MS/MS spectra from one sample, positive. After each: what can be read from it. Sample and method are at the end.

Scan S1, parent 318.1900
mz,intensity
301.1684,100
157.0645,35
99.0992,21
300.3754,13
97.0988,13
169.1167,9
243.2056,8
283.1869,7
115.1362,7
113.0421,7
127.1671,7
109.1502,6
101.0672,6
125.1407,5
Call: Composition C15H28NO6+; not identified further. A better scan would help confirm this. Some main peaks are unassigned, so the spectrum may be mixed. It comes off at 813 s.

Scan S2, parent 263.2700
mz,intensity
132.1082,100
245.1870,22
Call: Best ion formula, uncertain: C14H35N2O2+. A better scan would help confirm this. Some main peaks are unassigned, so the spectrum may be mixed. It comes off at 816 s.

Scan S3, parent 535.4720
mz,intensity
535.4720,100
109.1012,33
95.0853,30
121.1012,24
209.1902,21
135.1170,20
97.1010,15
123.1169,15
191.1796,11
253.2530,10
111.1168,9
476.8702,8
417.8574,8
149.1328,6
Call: Best ion formula, uncertain: C34H63O4+. It comes off at 827 s.
Assigned peaks: m/z 535.4720 precursor; m/z 253.2530 C17H33O+; m/z 209.1902 C14H25O+; m/z 191.1796 C14H23+; m/z 149.1328 C11H17+; m/z 135.1170 C10H15+; m/z 123.1169 C9H15+; m/z 121.1012 C9H13+; m/z 111.1168 C8H15+; m/z 109.1012 C8H13+; m/z 97.1010 C7H13+; m/z 95.0853 C7H11+

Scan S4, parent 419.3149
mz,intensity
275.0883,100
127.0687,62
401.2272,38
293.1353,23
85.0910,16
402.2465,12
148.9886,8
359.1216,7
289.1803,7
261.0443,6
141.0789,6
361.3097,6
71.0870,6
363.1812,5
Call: Composition C26H43O4+; not identified further. A better scan would help confirm this. Some main peaks are unassigned, so the spectrum may be mixed. It comes off at 830 s.

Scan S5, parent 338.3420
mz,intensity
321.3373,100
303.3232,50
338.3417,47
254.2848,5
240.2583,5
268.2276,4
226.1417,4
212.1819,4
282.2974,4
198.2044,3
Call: Composition C22H44NO+; not identified further. A better scan would help confirm this. It comes off at 841 s.

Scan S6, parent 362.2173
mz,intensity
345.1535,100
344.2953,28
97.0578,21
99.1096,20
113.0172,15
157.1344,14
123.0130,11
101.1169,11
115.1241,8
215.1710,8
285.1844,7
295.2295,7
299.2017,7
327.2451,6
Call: Composition C17H32NO7+; not identified further. A better scan would help confirm this. It comes off at 842 s.

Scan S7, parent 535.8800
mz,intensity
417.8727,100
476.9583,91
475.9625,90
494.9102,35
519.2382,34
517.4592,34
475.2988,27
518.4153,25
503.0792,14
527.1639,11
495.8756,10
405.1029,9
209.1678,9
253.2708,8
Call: Reads as inorganic or metal-containing ion. A better scan would help confirm this. (p = 0.78). It comes off at 848 s.

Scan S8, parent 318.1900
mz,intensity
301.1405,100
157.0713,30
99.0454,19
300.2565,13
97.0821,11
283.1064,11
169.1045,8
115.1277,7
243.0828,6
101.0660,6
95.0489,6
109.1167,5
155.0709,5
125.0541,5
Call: Best ion formula, uncertain: C15H28NO6+. A better scan would help confirm this. Some main peaks are unassigned, so the spectrum may be mixed. It comes off at 854 s.

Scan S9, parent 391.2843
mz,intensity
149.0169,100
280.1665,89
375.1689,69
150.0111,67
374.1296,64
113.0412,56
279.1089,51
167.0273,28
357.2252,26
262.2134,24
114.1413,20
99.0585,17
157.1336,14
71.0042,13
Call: Best ion formula, uncertain: C24H39O4+. Some main peaks are unassigned, so the spectrum may be mixed. It comes off at 857 s.

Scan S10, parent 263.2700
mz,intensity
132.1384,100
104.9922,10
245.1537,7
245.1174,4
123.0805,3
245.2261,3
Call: Best ion formula, uncertain: C14H35N2O2+. (p = 0.74). It comes off at 857 s.
Assigned peaks: m/z 132.1384 C7H18NO+

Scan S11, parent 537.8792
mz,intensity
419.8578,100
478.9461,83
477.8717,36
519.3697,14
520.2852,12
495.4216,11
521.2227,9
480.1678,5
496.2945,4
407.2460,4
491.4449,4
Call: Reads as inorganic or metal-containing ion. A better scan would help confirm this. (p = 0.78). It comes off at 862 s.

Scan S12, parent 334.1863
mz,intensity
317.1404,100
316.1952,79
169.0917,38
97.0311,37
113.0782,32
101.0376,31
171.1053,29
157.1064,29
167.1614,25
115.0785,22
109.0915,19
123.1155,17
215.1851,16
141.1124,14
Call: No formula scored well. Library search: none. It comes off at 864 s.

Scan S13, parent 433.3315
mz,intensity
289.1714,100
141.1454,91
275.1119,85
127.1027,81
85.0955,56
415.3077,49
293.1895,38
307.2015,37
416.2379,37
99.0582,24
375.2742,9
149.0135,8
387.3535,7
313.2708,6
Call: Best ion formula, uncertain: C27H45O4+. A better scan would help confirm this. Some main peaks are unassigned, so the spectrum may be mixed. It comes off at 865 s.

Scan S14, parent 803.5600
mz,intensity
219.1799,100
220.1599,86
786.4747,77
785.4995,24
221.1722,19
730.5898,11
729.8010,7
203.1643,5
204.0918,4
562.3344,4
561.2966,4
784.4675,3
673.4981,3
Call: Best ion formula, uncertain: C48H73N4O6+. What was isolated is the M+2 isotope of that ion. It comes off at 874 s.

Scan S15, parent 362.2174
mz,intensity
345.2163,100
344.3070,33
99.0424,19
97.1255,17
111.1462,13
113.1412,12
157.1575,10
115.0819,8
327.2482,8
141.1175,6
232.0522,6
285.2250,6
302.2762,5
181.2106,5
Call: Composition C17H32NO7+; not identified further. A better scan would help confirm this. It comes off at 875 s.

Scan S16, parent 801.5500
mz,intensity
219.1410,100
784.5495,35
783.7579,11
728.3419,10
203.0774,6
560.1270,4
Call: Best ion formula, uncertain: C48H73N4O6+. A better scan would help confirm this. Some main peaks are unassigned, so the spectrum may be mixed. It comes off at 881 s.

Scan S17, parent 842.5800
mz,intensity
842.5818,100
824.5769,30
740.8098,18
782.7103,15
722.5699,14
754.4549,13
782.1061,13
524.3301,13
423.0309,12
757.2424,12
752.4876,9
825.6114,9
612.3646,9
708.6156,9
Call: Best ion formula, uncertain: C50H76N5O6+. Another ion of the same compound would help confirm this. It comes off at 881 s.

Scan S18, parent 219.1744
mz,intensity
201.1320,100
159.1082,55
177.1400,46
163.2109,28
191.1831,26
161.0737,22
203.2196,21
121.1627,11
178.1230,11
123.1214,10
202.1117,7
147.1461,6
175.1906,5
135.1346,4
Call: Best ion formula, uncertain: C15H23O+. A better scan would help confirm this. It comes off at 884 s.

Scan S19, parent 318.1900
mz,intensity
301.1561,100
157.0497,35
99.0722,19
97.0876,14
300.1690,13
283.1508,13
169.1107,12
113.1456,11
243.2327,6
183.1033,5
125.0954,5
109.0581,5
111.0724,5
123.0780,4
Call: Composition C15H28NO6+; not identified further. A better scan would help confirm this. Some main peaks are unassigned, so the spectrum may be mixed. It comes off at 887 s.

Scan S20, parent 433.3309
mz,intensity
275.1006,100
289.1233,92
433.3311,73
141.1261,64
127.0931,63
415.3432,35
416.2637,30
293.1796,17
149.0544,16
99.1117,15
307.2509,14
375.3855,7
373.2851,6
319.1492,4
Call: Best ion formula, uncertain: C27H45O4+. A better scan would help confirm this. Some main peaks are unassigned, so the spectrum may be mixed. It comes off at 897 s.

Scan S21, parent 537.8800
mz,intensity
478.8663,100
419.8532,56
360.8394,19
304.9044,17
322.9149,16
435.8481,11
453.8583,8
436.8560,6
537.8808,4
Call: Reads as inorganic or metal-containing ion. (p = 0.80). It comes off at 898 s.

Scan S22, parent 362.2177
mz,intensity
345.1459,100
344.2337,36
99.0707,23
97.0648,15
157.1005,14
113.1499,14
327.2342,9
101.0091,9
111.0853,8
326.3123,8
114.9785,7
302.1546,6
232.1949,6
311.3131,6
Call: Composition C17H32NO7+; not identified further. A better scan would help confirm this. It comes off at 903 s.

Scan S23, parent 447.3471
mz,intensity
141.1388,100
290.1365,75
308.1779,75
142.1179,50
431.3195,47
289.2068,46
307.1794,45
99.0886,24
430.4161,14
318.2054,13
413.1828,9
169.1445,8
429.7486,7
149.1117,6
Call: Best ion formula, uncertain: C28H47O4+. A better scan would help confirm this. Some main peaks are unassigned, so the spectrum may be mixed. It comes off at 907 s.

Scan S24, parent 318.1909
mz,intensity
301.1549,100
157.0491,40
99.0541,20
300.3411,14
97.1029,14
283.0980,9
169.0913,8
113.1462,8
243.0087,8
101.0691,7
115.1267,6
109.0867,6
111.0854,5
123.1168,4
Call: Composition C15H28NO6+; not identified further. A better scan would help confirm this. It comes off at 911 s.

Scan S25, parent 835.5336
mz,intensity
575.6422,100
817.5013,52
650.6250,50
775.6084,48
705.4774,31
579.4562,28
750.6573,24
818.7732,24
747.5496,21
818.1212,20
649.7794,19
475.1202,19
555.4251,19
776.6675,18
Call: Best ion formula, uncertain: C43H80O13P+. A better scan would help confirm this. Some main peaks are unassigned, so the spectrum may be mixed. It comes off at 919 s.

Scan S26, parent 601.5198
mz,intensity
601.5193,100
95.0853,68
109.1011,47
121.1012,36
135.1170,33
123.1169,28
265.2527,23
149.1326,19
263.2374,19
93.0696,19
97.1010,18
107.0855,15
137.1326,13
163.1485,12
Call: Ion C39H69O4+, likely [M+H-H2O]+ of C39H70O5; structure open. (p = 0.84). It comes off at 926 s.
Assigned peaks: m/z 601.5193 precursor; m/z 265.2527 C18H33O+; m/z 263.2374 C18H31O+; m/z 163.1485 C12H19+; m/z 149.1326 C11H17+; m/z 137.1326 C10H17+; m/z 135.1170 C10H15+; m/z 123.1169 C9H15+; m/z 121.1012 C9H13+; m/z 109.1011 C8H13+; m/z 107.0855 C8H11+; m/z 97.1010 C7H13+; m/z 95.0853 C7H11+; m/z 93.0696 C7H9+

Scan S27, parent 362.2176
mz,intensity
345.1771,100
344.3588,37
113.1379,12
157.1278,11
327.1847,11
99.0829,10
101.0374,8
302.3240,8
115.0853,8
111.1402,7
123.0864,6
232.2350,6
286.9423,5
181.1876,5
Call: Composition C17H32NO7+; not identified further. A better scan would help confirm this. It comes off at 928 s.

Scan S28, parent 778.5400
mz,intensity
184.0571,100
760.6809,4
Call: Best ion formula, uncertain: C44H77NO8P+. A better scan would help confirm this. It comes off at 930 s.

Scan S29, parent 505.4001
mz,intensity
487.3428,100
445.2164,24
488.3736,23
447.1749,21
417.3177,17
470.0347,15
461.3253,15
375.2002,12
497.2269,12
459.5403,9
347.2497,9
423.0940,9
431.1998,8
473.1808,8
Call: Best ion formula, uncertain: C30H53N2O4+. A better scan would help confirm this. It comes off at 933 s.

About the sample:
Source: Homo sapiens
Acquired on: LTQ Velos ETD
Material: blood plasma
Clinical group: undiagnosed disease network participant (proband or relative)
Method: LC-MS/MS lipidomics positive mode
Project: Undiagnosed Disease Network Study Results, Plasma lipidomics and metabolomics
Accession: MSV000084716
